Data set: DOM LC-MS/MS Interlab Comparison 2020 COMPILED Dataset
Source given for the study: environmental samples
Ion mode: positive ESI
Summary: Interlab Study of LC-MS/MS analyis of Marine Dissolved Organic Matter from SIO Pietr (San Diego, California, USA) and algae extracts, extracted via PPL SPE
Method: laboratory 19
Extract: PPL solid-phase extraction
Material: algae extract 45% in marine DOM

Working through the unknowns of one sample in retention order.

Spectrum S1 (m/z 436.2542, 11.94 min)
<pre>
[55.0542, 22.6] C4H7+
[57.0335, 19.2] C3H5O+
[57.0699, 43.6] C4H9+
[59.0492, 44.5] C3H7O+
[67.0543, 12.3] C5H7+
[69.0699, 33.5] C5H9+
[71.0491, 20.7] C4H7O+
[71.0855, 52.4] C5H11+
[73.0648, 16.6] C4H9O+
[81.0699, 21.8] C6H9+
[83.0492, 15.5] C5H7O+
[83.0855, 20.2] C6H11+
[85.0284, 12.2] C4H5O2+
[85.0648, 18.8] C5H9O+
[85.1012, 35.3] C6H13+
[89.0597, 19.6] C4H9O2+
[93.0698, 16.0] C7H9+
[95.0855, 35.7] C7H11+
[97.0648, 100.0] C6H9O+
[99.0440, 94.6] C5H7O2+
[99.0804, 17.2] C6H11O+
[101.0597, 38.2] C5H9O2+
[107.0855, 12.6] C8H11+
[109.0647, 19.4] C7H9O+
[109.1011, 40.2] C8H13+
[111.0804, 34.4] C7H11O+
[113.0596, 57.2] C6H9O2+
[115.0753, 27.5] C6H11O2+
[121.1011, 21.0]
[123.0804, 56.4]
[123.1168, 18.7]
[125.0960, 12.5] C8H13O+
[131.0703, 13.7] C6H11O3+
[137.0960, 12.8]
[157.0858, 12.4] C8H13O3+
[202.0777, 52.1]
</pre>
C20H38NO9+; most likely C20H34O9 as [M+NH4]+. No structure assigned.

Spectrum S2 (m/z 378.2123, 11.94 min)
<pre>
[55.0543, 19.6] C4H7+
[57.0335, 25.8] C3H5O+
[59.0492, 23.6] C3H7O+
[69.0335, 14.9] C4H5O+
[69.0699, 20.9] C5H9+
[71.0491, 23.4] C4H7O+
[73.0648, 18.2] C4H9O+
[81.0699, 17.8] C6H9+
[83.0492, 14.4] C5H7O+
[83.0856, 16.4] C6H11+
[85.0284, 15.3] C4H5O2+
[85.0648, 28.2] C5H9O+
[95.0491, 11.8] C6H7O+
[95.0855, 32.5] C7H11+
[97.0648, 100.0] C6H9O+
[99.0440, 82.7] C5H7O2+
[99.0804, 29.0] C6H11O+
[101.0597, 41.2] C5H9O2+
[107.0855, 12.5] C8H11+
[109.0648, 22.0] C7H9O+
[109.1012, 20.9] C8H13+
[111.0440, 19.4] C6H7O2+
[111.0804, 36.5] C7H11O+
[113.0597, 44.4] C6H9O2+
[115.0753, 35.1] C6H11O2+
[121.1012, 17.1]
[123.0804, 55.5]
[123.1169, 12.1]
[125.0597, 20.6] C7H9O2+
[125.0961, 16.4] C8H13O+
[127.0753, 12.6] C7H11O2+
[137.0961, 16.9]
[139.0754, 11.9] C8H11O2+
[141.0910, 15.7] C8H13O2+
[157.0859, 14.0] C8H13O3+
[202.0777, 43.5]
</pre>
Best ion formula, uncertain: C17H32NO8+.

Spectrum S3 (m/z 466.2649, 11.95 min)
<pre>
[55.0543, 20.3] C4H7+
[57.0335, 14.0] C3H5O+
[59.0492, 23.4] C3H7O+
[67.0542, 10.9] C5H7+
[69.0699, 34.6] C5H9+
[71.0491, 17.1] C4H7O+
[81.0699, 19.0] C6H9+
[83.0492, 10.6] C5H7O+
[83.0855, 23.0] C6H11+
[85.0285, 10.7] C4H5O2+
[85.0648, 16.3] C5H9O+
[87.0441, 16.6] C4H7O2+
[89.0597, 11.6] C4H9O2+
[93.0699, 11.6] C7H9+
[95.0855, 36.5] C7H11+
[97.0648, 100.0] C6H9O+
[97.1011, 15.0] C7H13+
[99.0440, 68.8] C5H7O2+
[99.0804, 18.3] C6H11O+
[101.0597, 40.2] C5H9O2+
[107.0855, 11.4] C8H11+
[109.0648, 30.5] C7H9O+
[109.1011, 35.3] C8H13+
[111.0441, 11.2] C6H7O2+
[111.0804, 31.4] C7H11O+
[113.0597, 54.5] C6H9O2+
[115.0753, 32.6] C6H11O2+
[121.1012, 20.7]
[123.0804, 49.1]
[123.1168, 18.8]
[125.0597, 15.5] C7H9O2+
[125.0961, 10.8] C8H13O+
[131.0703, 20.3] C6H11O3+
[137.0961, 20.3]
[169.0860, 11.4] C9H13O3+
[202.0777, 42.1]
</pre>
C21H40NO10+; most likely C21H36O10 as [M+NH4]+. No structure assigned.

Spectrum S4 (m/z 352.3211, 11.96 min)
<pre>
[55.0543, 13.8] C4H7+
[57.0699, 19.4] C4H9+
[59.0491, 10.7] C3H7O+
[67.0542, 40.0] C5H7+
[69.0699, 32.6] C5H9+
[71.0855, 12.4] C5H11+
[81.0699, 80.3] C6H9+
[83.0855, 32.3] C6H11+
[85.0648, 8.5] C5H9O+
[93.0699, 12.1] C7H9+
[95.0855, 100.0] C7H11+
[97.0648, 50.6] C6H9O+
[97.1011, 19.4] C7H13+
[99.0440, 16.9] C5H7O2+
[99.0804, 7.8] C6H11O+
[101.0597, 33.8] C5H9O2+
[107.0855, 15.0] C8H11+
[109.0647, 14.6] C7H9O+
[109.1011, 63.4] C8H13+
[111.0440, 8.2] C6H7O2+
[111.0804, 11.5] C7H11O+
[113.0597, 21.1] C6H9O2+
[115.0753, 16.4] C6H11O2+
[121.1012, 22.0]
[123.0804, 27.7]
[123.1168, 34.0]
[131.0702, 21.1]
[135.1168, 13.0] C10H15+
[137.0961, 13.1]
[137.1325, 16.6] C10H17+
[142.1590, 15.0]
[149.1325, 9.6] C11H17+
[202.0777, 24.8]
[317.2839, 18.0] C22H37O+ (loss of H2O + NH3)
[335.2946, 90.4] C22H39O2+ (loss of NH3)
[352.3210, 23.3] precursor
</pre>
C22H42NO2+; most likely C22H38O2 as [M+NH4]+. No structure assigned.

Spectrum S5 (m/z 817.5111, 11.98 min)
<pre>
[202.0777, 4.6]
[353.2663, 11.7] C19H38NaO4+
[579.2812, 10.6] C25H48NaO11S+
[591.4960, 100.0] C35H68NaO5+
[592.4993, 5.0]
[817.5104, 24.7] precursor
</pre>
A weak lead: SQDG 32:0, C41H78O12S, [M+Na]+.

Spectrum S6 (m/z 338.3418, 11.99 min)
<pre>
[55.0542, 28.9] C4H7+
[57.0699, 57.3] C4H9+
[67.0542, 20.9] C5H7+
[69.0699, 99.8] C5H9+
[71.0855, 43.8] C5H11+
[81.0699, 50.3] C6H9+
[83.0855, 100.0] C6H11+
[84.0889, 30.6]
[85.1012, 23.4] C6H13+
[93.0698, 21.0] C7H9+
[95.0855, 79.9] C7H11+
[97.0648, 34.8] C6H9O+
[97.1011, 80.2] C7H13+
[98.1045, 30.2]
[100.0756, 28.8] C5H10NO+
[107.0854, 30.7] C8H11+
[109.1011, 81.2] C8H13+
[111.0804, 36.3] C7H11O+
[111.1168, 41.0] C8H15+
[114.0913, 30.3] C6H12NO+
[121.1011, 53.3]
[123.0804, 30.2]
[123.1168, 47.4]
[125.0960, 24.3] C8H13O+
[128.1069, 19.8] C7H14NO+
[135.1168, 35.8] C10H15+
[136.1202, 22.2]
[137.0961, 22.1]
[139.1117, 18.9] C9H15O+
[149.1324, 33.8] C11H17+
[151.1481, 31.4] C11H19+
[163.1482, 23.3] C12H19+
[202.0777, 49.4]
[304.3081, 46.6]
[321.2788, 36.8]
[322.3186, 61.7]
</pre>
A weak lead: FA 22:1 amide, C22H43NO, [M+H]+.

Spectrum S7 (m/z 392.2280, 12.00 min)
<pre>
[57.0699, 13.3] C4H9+
[59.0491, 3.1]
[71.0855, 18.6] C5H11+
[72.0889, 4.8]
[97.0647, 4.7] C6H9O+
[113.0596, 3.0]
[149.0233, 100.0] C8H5O3+
[150.0266, 49.6]
[167.0338, 11.0] C8H7O4+
[168.0372, 4.9]
</pre>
C18H34NO8+; most likely C18H30O8 as [M+NH4]+. No structure assigned. A better scan would help confirm this.
Chance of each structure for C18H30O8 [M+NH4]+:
  CC(OCC1CO1)C(OCC1CO1)C(OCC1CO1)C(C)OCC1CO1 7%
  C(OCC(COCC1CO1)C(COCC1CO1)COCC1CO1)C1CO1 4%
  other 89%

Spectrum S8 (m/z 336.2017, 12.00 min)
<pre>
[55.0543, 25.7] C4H7+
[57.0699, 22.4] C4H9+
[59.0492, 13.7] C3H7O+
[67.0543, 26.4] C5H7+
[69.0699, 63.8] C5H9+
[71.0855, 20.2] C5H11+
[81.0699, 72.8] C6H9+
[83.0855, 74.1] C6H11+
[95.0855, 92.1] C7H11+
[97.0648, 95.6] C6H9O+
[97.1012, 51.2] C7H13+
[99.0440, 33.2] C5H7O2+
[99.0804, 20.3] C6H11O+
[100.0756, 15.0]
[101.0597, 77.5] C5H9O2+
[109.0648, 26.0] C7H9O+
[109.1011, 64.7] C8H13+
[111.0440, 17.5] C6H7O2+
[111.0804, 21.3] C7H11O+
[111.1168, 16.3] C8H15+
[113.0597, 20.2] C6H9O2+
[114.0913, 13.9]
[115.0753, 65.2] C6H11O2+
[121.1012, 31.2]
[123.0804, 59.9]
[123.1168, 41.5]
[125.0597, 26.6] C7H9O2+
[127.0754, 13.9] C7H11O2+
[133.1012, 14.5] C10H13+
[135.1169, 22.6] C10H15+
[137.1326, 14.6] C10H17+
[149.1324, 19.5] C11H17+
[169.0860, 26.0] C9H13O3+
[202.0777, 72.5]
[301.2892, 37.6]
[319.2997, 100.0]
</pre>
C15H30NO7+; most likely C15H26O7 as [M+NH4]+. No structure assigned.

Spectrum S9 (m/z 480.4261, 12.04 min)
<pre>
[55.0542, 9.4] C4H7+
[57.0699, 26.9] C4H9+
[59.0491, 12.4] C3H7O+
[69.0699, 18.6] C5H9+
[71.0491, 5.9] C4H7O+
[71.0855, 29.0] C5H11+
[73.0648, 10.0] C4H9O+
[81.0698, 8.3] C6H9+
[83.0855, 15.0] C6H11+
[85.0647, 5.9] C5H9O+
[85.1011, 24.9] C6H13+
[89.0597, 100.0]
[93.0698, 5.8] C7H9+
[95.0855, 16.3] C7H11+
[97.0647, 33.7] C6H9O+
[97.1011, 11.1] C7H13+
[99.0440, 22.0] C5H7O2+
[99.0804, 10.4] C6H11O+
[101.0596, 13.6] C5H9O2+
[109.0647, 9.6] C7H9O+
[109.1011, 15.7] C8H13+
[111.0440, 5.6] C6H7O2+
[111.0804, 11.1] C7H11O+
[111.1167, 8.0] C8H15+
[113.0596, 17.5] C6H9O2+
[115.0753, 10.0] C6H11O2+
[121.1011, 8.7]
[123.0804, 19.8]
[123.1168, 9.5]
[130.0862, 8.6]
[133.0858, 51.1]
[137.0960, 6.2]
[177.1121, 10.8]
[202.0777, 23.7]
[239.1488, 19.2] C10H23O6+
[463.3990, 26.2] C26H55O6+ (loss of NH3)
</pre>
Tentatively 2-[2-[2-[2-(2-hexadecoxyethoxy)ethoxy]ethoxy]ethoxy]ethanol, CCCCCCCCCCCCCCCCOCCOCCOCCOCCOCCO or a related isomer (C26H54O6, [M+NH4]+).
Chance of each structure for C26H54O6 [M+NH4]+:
  2-[2-[2-[2-(2-hexadecoxyethoxy)ethoxy]ethoxy]ethoxy]ethanol, CCCCCCCCCCCCCCCCOCCOCCOCCOCCOCCO 41%
  other 59%

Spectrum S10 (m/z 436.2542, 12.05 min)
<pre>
[55.0543, 8.2] C4H7+
[57.0699, 40.8] C4H9+
[59.0492, 10.8] C3H7O+
[69.0699, 12.4] C5H9+
[71.0491, 4.8] C4H7O+
[71.0855, 32.7] C5H11+
[73.0648, 10.1] C4H9O+
[81.0699, 6.7] C6H9+
[83.0855, 16.1] C6H11+
[85.0648, 6.5] C5H9O+
[85.1012, 22.0] C6H13+
[89.0597, 100.0] C4H9O2+
[95.0855, 13.3] C7H11+
[97.0648, 18.6] C6H9O+
[97.1012, 7.8] C7H13+
[99.0440, 16.8] C5H7O2+
[99.0804, 4.8] C6H11O+
[101.0597, 7.7] C5H9O2+
[101.0960, 9.7] C6H13O+
[109.0648, 4.9] C7H9O+
[109.1011, 23.4] C8H13+
[111.0804, 6.7] C7H11O+
[111.1168, 4.9] C8H15+
[113.0597, 9.9] C6H9O2+
[115.0753, 5.9] C6H11O2+
[123.0804, 9.1]
[123.1168, 8.4]
[130.0862, 7.0]
[133.0859, 31.1] C6H13O3+
[145.1223, 14.7] C8H17O2+
[151.1481, 4.9] C11H19+
[177.1122, 9.7] C8H17O4+
[195.1227, 22.7] C8H19O5+
[202.0777, 14.2]
[251.1853, 11.5] C12H27O5+
[419.3734, 19.5]
</pre>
C20H38NO9+; most likely C20H34O9 as [M+NH4]+. No structure assigned. A better scan would help confirm this.

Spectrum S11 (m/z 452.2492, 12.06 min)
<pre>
[55.0542, 21.6] C4H7+
[57.0335, 22.8] C3H5O+
[57.0699, 15.1] C4H9+
[59.0492, 26.6] C3H7O+
[69.0699, 45.1] C5H9+
[71.0491, 21.9] C4H7O+
[71.0855, 13.9] C5H11+
[73.0648, 16.0] C4H9O+
[81.0699, 22.8] C6H9+
[83.0491, 16.8] C5H7O+
[83.0855, 27.9] C6H11+
[85.0284, 14.9] C4H5O2+
[85.0648, 24.5] C5H9O+
[85.1012, 14.5] C6H13+
[89.0597, 34.5] C4H9O2+
[95.0491, 13.0] C6H7O+
[95.0855, 48.3] C7H11+
[97.0648, 100.0] C6H9O+
[97.1011, 19.9] C7H13+
[99.0440, 81.7] C5H7O2+
[99.0804, 22.4] C6H11O+
[101.0597, 44.7] C5H9O2+
[109.0648, 21.0] C7H9O+
[109.1011, 46.4] C8H13+
[111.0440, 12.9] C6H7O2+
[111.0804, 32.2] C7H11O+
[113.0597, 46.2] C6H9O2+
[115.0753, 25.8] C6H11O2+
[121.1011, 18.5]
[123.0804, 42.5]
[123.1167, 21.6]
[131.0703, 19.7] C6H11O3+
[137.0961, 19.7]
[151.1481, 14.8] C11H19+
[202.0777, 55.1]
[434.4077, 12.8]
</pre>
Best ion formula, uncertain: C20H38NO10+. Another ion of the same compound would help confirm this.

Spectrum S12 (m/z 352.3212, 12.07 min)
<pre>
[55.0542, 14.0] C4H7+
[57.0699, 20.7] C4H9+
[59.0492, 11.6] C3H7O+
[67.0542, 38.0] C5H7+
[69.0699, 35.2] C5H9+
[71.0855, 14.0] C5H11+
[81.0699, 75.2] C6H9+
[83.0855, 30.7] C6H11+
[85.0648, 10.3] C5H9O+
[93.0699, 10.1] C7H9+
[95.0855, 100.0] C7H11+
[97.0648, 51.7] C6H9O+
[97.1011, 19.1] C7H13+
[99.0440, 17.5] C5H7O2+
[101.0596, 33.9] C5H9O2+
[107.0854, 12.7] C8H11+
[109.0647, 13.1] C7H9O+
[109.1011, 57.7] C8H13+
[111.0440, 9.1] C6H7O2+
[111.0804, 14.3] C7H11O+
[113.0596, 20.8] C6H9O2+
[115.0753, 14.4] C6H11O2+
[121.1011, 22.0]
[123.0804, 31.1]
[123.1168, 32.1]
[131.0702, 22.1]
[135.1168, 17.2] C10H15+
[137.0960, 13.9]
[137.1325, 15.7] C10H17+
[142.1590, 18.9]
[149.1324, 12.8] C11H17+
[161.1324, 9.5] C12H17+
[202.0777, 24.2]
[317.2839, 14.7] C22H37O+ (loss of H2O + NH3)
[335.2945, 78.0] C22H39O2+ (loss of NH3)
[352.3209, 19.1] precursor
</pre>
C22H42NO2+; most likely C22H38O2 as [M+NH4]+. No structure assigned.

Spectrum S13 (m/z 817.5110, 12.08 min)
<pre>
[202.0777, 6.0]
[353.2663, 13.0] C19H38NaO4+
[579.2812, 11.5] C25H48NaO11S+
[591.4959, 100.0] C35H68NaO5+
[592.4996, 4.4]
[817.5104, 23.2] precursor
</pre>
A weak lead: SQDG 32:0, C41H78O12S, [M+Na]+.

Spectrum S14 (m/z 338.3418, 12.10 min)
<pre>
[55.0543, 11.1] C4H7+
[57.0699, 32.5] C4H9+
[67.0542, 11.5] C5H7+
[69.0699, 45.5] C5H9+
[71.0855, 28.2] C5H11+
[81.0699, 27.2] C6H9+
[83.0855, 55.6] C6H11+
[85.1012, 14.7] C6H13+
[86.0600, 7.1] C4H8NO+
[93.0698, 10.1] C7H9+
[95.0855, 32.8] C7H11+
[97.0648, 16.4] C6H9O+
[97.1012, 52.4] C7H13+
[100.0756, 20.8] C5H10NO+
[107.0855, 12.1] C8H11+
[109.1011, 22.6] C8H13+
[111.0804, 13.6] C7H11O+
[111.1168, 22.8] C8H15+
[114.0913, 19.2] C6H12NO+
[121.1011, 18.4]
[123.1168, 13.7]
[125.0960, 11.5] C8H13O+
[125.1325, 7.4] C9H17+
[128.1069, 13.9] C7H14NO+
[135.1168, 20.7] C10H15+
[137.1324, 6.1] C10H17+
[139.1117, 9.6] C9H15O+
[142.1227, 8.9] C8H16NO+
[149.1325, 18.1] C11H17+
[153.1275, 6.6] C10H17O+
[156.1383, 7.7] C9H18NO+
[163.1481, 9.5] C12H19+
[202.0777, 28.3]
[303.3047, 26.4] C22H39+ (loss of H2O + NH3)
[321.3152, 30.7] C22H41O+ (loss of NH3)
[338.3418, 100.0] precursor
</pre>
C22H44NO+; most likely C22H43NO as [M+H]+. No structure assigned.

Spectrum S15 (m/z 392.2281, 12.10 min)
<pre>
[55.0542, 18.1] C4H7+
[57.0335, 13.1] C3H5O+
[57.0699, 13.9] C4H9+
[59.0492, 18.6] C3H7O+
[69.0699, 19.1] C5H9+
[71.0491, 14.1] C4H7O+
[71.0855, 11.1] C5H11+
[73.0648, 10.1] C4H9O+
[81.0699, 18.0] C6H9+
[83.0855, 17.8] C6H11+
[85.0648, 15.2] C5H9O+
[89.0597, 17.9] C4H9O2+
[95.0855, 23.1] C7H11+
[97.0647, 100.0] C6H9O+
[99.0440, 63.7] C5H7O2+
[99.0804, 21.5] C6H11O+
[101.0597, 40.1] C5H9O2+
[107.0855, 10.8] C8H11+
[109.0647, 25.1] C7H9O+
[109.1011, 20.5] C8H13+
[111.0440, 15.0] C6H7O2+
[111.0804, 28.1] C7H11O+
[113.0596, 61.3] C6H9O2+
[115.0753, 30.8] C6H11O2+
[121.1011, 15.0]
[123.0804, 39.8]
[125.0596, 11.7] C7H9O2+
[125.0961, 12.3] C8H13O+
[127.0753, 11.9] C7H11O2+
[137.0960, 15.8]
[139.0753, 11.5] C8H11O2+
[149.0233, 13.4] C8H5O3+
[153.0910, 11.9] C9H13O2+
[157.0859, 14.6] C8H13O3+
[169.0858, 13.4] C9H13O3+
[202.0777, 42.9]
</pre>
C18H34NO8+; most likely C18H30O8 as [M+NH4]+. No structure assigned.
